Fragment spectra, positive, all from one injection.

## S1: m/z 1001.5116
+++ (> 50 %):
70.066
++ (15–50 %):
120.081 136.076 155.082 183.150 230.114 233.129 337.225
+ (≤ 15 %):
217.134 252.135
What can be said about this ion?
[M+H]+ of C50H68N10O12; a weak lead is CCC(C)C(NC(=O)C1CCCN1C(=O)CNC(=O)C1CCCN1C(=O)C(Cc1ccccc1)NC(=O)C1CCCN1C(=O)C(N)Cc1ccc(O)cc1)C(=O)N1CCCC1C(=O)NC(CC(N)=O)C(=O)O or something close to it. It comes off at 5.7 min.
Peak formulas, by exact mass: m/z 70.066 C4H8N+; m/z 120.081 C8H10N+; m/z 136.076 C8H10NO+; m/z 155.082 C7H11N2O2+; m/z 183.150 C10H19N2O+; m/z 217.134 C13H17N2O+; m/z 230.114 C9H16N3O4+; m/z 233.129 C13H17N2O2+; m/z 252.135 C12H18N3O3+; m/z 337.225 C17H29N4O3+
Chance of each structure for C50H68N10O12 [M+H]+: CCC(C)C(NC(=O)C1CCCN1C(=O)CNC(=O)C1CCCN1C(=O)C(Cc1ccccc1)NC(=O)C1CCCN1C(=O)C(N)Cc1ccc(O)cc1)C(=O)N1CCCC1C(=O)NC(CC(N)=O)C(=O)O: 41%; other: 59%

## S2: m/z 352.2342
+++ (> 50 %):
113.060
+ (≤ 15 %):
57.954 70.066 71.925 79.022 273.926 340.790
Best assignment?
Tentative composition C16H34NO7+. It comes off at 5.8 min.
Peak formulas, by exact mass: m/z 70.066 C4H8N+; m/z 113.060 C6H9O2+

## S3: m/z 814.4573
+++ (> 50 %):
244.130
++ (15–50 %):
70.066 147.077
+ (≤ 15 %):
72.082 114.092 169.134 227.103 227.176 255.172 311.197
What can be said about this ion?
Tentative composition C37H64N7O13+. It comes off at 5.7 min.
Peak formulas, by exact mass: m/z 70.066 C4H8N+; m/z 72.082 C4H10N+; m/z 114.092 C6H12NO+; m/z 147.077 C5H11N2O3+; m/z 169.134 C9H17N2O+; m/z 227.103 C10H15N2O4+; m/z 227.176 C12H23N2O2+; m/z 244.130 C10H18N3O4+; m/z 255.172 C13H23N2O3+; m/z 311.197 C16H27N2O4+

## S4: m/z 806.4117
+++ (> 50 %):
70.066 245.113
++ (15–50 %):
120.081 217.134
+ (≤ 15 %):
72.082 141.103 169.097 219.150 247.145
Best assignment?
Likely CC(NC(=O)C(NC(=O)C(N)Cc1ccccc1)C(C)C)C(=O)N1CCCC1C(=O)NC(Cc1ccccc1)C(=O)N1CCCC1C(=O)NC(CCC(=O)O)C(=O)O or a close isomer (C41H55N7O10, [M+H]+). Likely class: Carboxylic acids and derivatives. It comes off at 5.6 min.
Peak formulas, by exact mass: m/z 70.066 C4H8N+; m/z 72.082 C4H10N+; m/z 120.081 C8H10N+; m/z 141.103 C7H13N2O+; m/z 169.097 C8H13N2O2+; m/z 217.134 C13H17N2O+; m/z 219.150 C13H19N2O+; m/z 245.113 C10H17N2O5+; m/z 247.145 C14H19N2O2+
Chance of each structure for C41H55N7O10 [M+H]+: CC(NC(=O)C(NC(=O)C(N)Cc1ccccc1)C(C)C)C(=O)N1CCCC1C(=O)NC(Cc1ccccc1)C(=O)N1CCCC1C(=O)NC(CCC(=O)O)C(=O)O: 74%; other: 26%

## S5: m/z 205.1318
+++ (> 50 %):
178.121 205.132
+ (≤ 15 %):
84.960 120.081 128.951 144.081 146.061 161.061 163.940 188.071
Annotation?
Tentative composition C10H18N2NaO+. It comes off at 5.8 min.
Peak formulas, by exact mass: m/z 120.081 C8H10N+; m/z 178.121 C9H17NNaO+; m/z 205.132 precursor

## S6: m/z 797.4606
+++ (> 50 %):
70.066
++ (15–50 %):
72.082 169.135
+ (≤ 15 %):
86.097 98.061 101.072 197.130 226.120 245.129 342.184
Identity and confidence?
Likely formula C40H60N8O9 ([M+H]+, ion C40H61N8O9+). It comes off at 5.7 min.
Peak formulas, by exact mass: m/z 70.066 C4H8N+; m/z 72.082 C4H10N+; m/z 86.097 C5H12N+; m/z 98.061 C5H8NO+; m/z 101.072 C4H9N2O+; m/z 169.135 C9H17N2O+; m/z 197.130 C10H17N2O2+; m/z 226.120 C10H16N3O3+; m/z 245.129 C14H17N2O2+
Chance of each structure for C40H60N8O9 [M+H]+: CC(C)CC(NC(=O)C(Cc1ccccc1)NC(=O)C1CCCN1C(=O)C1CCCN1C(=O)C(N)C(C)C)C(=O)NC(CCC(N)=O)C(=O)N1CCCC1C(=O)O: 48%; other: 52%

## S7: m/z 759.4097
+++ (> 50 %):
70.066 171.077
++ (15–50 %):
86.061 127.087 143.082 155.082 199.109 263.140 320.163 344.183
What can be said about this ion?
Fragments with one fitting formula: 171.077 C7H11N2O3+, 143.082 C6H11N2O2+, 127.087 C6H11N2O+. No formula scored well. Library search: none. It comes off at 5.6 min.

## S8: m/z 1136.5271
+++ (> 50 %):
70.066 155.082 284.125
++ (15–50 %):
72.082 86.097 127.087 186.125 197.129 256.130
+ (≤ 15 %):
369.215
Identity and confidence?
Fragments with one fitting formula: 155.082 C7H11N2O2+, 127.087 C6H11N2O+. No formula scored well. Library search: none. It comes off at 5.8 min.

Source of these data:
Organism or sample type: Bifidobacterium longum
Acquired on: Q Exactive
Study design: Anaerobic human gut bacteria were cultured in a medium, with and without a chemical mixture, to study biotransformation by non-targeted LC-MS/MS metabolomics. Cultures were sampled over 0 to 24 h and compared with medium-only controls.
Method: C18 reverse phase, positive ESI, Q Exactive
Extract: methanol-water 1:1
Time: 0 h
Strain: ATCC 15697
Treatment: chemical mixture added
Dataset: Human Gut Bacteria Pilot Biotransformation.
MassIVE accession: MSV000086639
